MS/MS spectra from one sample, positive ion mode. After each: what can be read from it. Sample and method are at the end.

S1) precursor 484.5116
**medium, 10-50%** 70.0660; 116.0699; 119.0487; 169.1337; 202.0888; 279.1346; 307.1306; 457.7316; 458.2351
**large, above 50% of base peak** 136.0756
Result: Small ions: 169.1337 C9H17N2O+, 136.0756 C8H10NO+, 116.0699 C5H10NO2+. Observed at 271 s.

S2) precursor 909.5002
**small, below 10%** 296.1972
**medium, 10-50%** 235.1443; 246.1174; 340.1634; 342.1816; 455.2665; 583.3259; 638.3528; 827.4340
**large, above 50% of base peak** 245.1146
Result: No confident match or formula. Observed at 275 s.

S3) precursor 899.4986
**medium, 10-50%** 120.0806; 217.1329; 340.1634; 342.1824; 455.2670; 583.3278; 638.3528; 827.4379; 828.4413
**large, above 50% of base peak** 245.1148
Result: No confident match or formula. Observed at 286 s.

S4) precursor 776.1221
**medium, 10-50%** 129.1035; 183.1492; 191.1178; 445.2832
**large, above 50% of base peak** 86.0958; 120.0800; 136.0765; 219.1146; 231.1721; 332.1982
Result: Small ions: 86.0958 C5H12N+. Observed at 291 s.

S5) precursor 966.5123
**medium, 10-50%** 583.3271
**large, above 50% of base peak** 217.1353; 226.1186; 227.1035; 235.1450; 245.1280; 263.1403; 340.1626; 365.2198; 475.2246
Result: No confident match or formula. Observed at 296 s.

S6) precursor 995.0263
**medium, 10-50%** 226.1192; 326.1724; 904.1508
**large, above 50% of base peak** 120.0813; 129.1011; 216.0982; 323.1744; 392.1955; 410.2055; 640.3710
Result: Unassigned. Observed at 307 s.

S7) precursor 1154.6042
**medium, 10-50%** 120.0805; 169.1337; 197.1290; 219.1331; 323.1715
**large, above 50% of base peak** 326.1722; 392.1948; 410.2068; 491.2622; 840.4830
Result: Small ions: 169.1337 C9H17N2O+. Observed at 311 s.

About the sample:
Organism or sample type: Mus musculus
MS platform: impact
Preparation in this study: C18 reversed-phase UHPLC, Bruker Maxis Impact QTOF, positive polarity data-dependent MS/MS; 5 µL injection; samples in 96-well plates.
Study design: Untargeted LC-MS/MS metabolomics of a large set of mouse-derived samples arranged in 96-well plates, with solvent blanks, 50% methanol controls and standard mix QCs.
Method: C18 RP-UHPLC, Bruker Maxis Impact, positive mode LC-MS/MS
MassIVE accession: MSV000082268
